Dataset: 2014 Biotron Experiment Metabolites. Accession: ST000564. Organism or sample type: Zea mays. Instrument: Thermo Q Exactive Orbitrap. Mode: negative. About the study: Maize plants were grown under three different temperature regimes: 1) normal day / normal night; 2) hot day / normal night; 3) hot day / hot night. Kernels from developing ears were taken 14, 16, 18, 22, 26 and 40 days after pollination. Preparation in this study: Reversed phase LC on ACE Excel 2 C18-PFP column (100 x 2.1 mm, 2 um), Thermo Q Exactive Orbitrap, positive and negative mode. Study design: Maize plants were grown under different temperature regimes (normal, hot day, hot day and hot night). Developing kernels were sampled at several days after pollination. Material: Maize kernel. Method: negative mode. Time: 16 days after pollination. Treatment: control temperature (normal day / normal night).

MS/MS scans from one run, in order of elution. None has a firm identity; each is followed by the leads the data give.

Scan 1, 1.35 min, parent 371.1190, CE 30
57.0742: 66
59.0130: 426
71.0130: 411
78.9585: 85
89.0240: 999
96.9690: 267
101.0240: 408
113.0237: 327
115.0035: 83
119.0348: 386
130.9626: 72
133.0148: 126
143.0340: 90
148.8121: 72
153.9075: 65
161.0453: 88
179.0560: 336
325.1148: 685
Fragments with one fitting formula: 161.0453 C6H9O5-, 119.0348 C4H7O4-, 115.0035 C4H3O4-, 113.0237 C5H5O3-, 101.0240 C4H5O3-, 89.0240 C3H5O3-. Often a marker: 113.0237 (hexuronic acid or hexose fragment), 89.0240 (lactate); isomers are possible. No formula scored well. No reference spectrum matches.

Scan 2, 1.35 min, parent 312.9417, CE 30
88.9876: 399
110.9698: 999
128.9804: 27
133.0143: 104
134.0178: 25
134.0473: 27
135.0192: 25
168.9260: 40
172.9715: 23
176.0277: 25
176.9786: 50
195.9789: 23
Reads as inorganic or metal-containing ion. Confidence 0.80.

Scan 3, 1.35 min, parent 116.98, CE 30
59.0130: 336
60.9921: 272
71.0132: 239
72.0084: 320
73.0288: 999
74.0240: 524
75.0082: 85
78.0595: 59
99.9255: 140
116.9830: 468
No formula scored well. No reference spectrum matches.

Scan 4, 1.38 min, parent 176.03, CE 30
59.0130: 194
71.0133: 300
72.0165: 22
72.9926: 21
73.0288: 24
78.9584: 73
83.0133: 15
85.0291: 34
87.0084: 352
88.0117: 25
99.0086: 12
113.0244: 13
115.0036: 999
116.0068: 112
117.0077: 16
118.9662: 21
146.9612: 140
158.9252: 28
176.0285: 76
No formula scored well. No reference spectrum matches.

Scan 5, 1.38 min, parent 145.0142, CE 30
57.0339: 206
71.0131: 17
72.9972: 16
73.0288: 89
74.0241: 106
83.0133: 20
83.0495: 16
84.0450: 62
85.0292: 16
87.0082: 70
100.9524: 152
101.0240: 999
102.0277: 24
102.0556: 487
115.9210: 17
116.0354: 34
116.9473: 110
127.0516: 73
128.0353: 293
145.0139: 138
Fragments with one fitting formula: 101.0240 C4H5O3-, 87.0082 C3H3O3-. No formula scored well. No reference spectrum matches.

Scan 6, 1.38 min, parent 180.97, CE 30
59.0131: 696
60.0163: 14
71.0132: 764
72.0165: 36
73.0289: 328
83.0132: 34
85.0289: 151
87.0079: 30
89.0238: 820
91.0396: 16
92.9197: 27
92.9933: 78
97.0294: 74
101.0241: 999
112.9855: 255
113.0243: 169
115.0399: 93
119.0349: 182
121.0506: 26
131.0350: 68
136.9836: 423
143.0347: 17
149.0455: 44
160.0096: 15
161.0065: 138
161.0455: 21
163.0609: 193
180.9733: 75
No formula scored well. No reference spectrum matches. The spectrum may be mixed.

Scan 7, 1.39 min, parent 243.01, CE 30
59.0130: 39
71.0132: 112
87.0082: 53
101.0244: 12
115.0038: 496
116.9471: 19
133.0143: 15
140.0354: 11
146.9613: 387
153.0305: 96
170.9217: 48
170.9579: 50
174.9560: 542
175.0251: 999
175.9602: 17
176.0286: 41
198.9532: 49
Fragments with one fitting formula: 153.0305 C6H5N2O3-, 115.0038 C4H3O4-, 87.0082 C3H3O3-. No formula scored well. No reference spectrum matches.

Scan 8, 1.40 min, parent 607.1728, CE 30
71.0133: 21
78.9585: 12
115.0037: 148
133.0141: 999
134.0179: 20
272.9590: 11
Fragments with one fitting formula: 115.0037 C4H3O4-. No formula scored well. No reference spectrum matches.

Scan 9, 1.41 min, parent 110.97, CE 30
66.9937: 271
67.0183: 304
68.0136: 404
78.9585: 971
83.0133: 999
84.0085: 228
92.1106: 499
No formula scored well. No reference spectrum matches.

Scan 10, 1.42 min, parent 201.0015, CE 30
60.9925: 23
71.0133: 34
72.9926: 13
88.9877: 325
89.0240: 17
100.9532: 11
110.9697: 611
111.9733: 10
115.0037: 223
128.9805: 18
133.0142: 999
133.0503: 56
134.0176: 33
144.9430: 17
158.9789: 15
Fragments with one fitting formula: 115.0037 C4H3O4-. No formula scored well. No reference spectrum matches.

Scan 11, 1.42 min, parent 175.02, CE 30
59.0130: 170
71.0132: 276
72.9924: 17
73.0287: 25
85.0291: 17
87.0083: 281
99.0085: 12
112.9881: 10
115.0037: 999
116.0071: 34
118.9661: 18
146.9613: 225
No formula scored well. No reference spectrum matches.

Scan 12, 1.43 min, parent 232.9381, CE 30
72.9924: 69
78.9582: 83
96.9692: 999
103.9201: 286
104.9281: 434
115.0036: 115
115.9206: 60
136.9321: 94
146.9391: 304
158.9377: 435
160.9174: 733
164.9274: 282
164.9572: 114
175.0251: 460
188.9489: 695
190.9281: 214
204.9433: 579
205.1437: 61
Reads as inorganic or metal-containing ion. Confidence 0.65.

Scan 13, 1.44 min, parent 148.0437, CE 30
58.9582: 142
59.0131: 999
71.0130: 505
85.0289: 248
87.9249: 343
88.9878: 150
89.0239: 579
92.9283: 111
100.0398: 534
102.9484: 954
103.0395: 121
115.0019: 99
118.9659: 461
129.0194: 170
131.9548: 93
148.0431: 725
Fragments with one fitting formula: 100.0398 C4H6NO2-, 85.0289 C4H5O2-. No formula scored well. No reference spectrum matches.

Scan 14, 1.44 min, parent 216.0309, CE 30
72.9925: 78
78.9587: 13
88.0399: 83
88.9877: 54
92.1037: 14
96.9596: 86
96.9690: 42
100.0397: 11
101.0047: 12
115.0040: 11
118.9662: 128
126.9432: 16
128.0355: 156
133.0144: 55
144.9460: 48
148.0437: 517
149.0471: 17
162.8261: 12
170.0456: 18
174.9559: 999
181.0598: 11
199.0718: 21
No formula scored well. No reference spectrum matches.

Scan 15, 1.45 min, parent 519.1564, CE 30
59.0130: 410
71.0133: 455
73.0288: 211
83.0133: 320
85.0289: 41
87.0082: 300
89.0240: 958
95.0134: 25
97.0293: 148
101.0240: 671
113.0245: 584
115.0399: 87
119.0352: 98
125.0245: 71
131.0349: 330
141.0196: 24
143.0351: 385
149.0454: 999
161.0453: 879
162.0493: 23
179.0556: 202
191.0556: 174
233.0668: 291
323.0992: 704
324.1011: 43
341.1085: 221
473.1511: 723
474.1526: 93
Fragments with one fitting formula: 161.0453 C6H9O5-, 149.0454 C5H9O5-, 143.0351 C6H7O4-, 131.0349 C5H7O4-, 125.0245 C6H5O3-, 119.0352 C4H7O4-, 115.0399 C5H7O3-, 113.0245 C5H5O3-, 101.0240 C4H5O3-, 97.0293 C5H5O2-, 89.0240 C3H5O3-, 87.0082 C3H3O3-, 83.0133 C4H3O2-, 71.0133 C3H3O2-. Often a marker: 161.0453 (hexose fragment), 113.0245 (hexuronic acid or hexose fragment), 89.0240 (lactate); isomers are possible. No formula scored well. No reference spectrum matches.
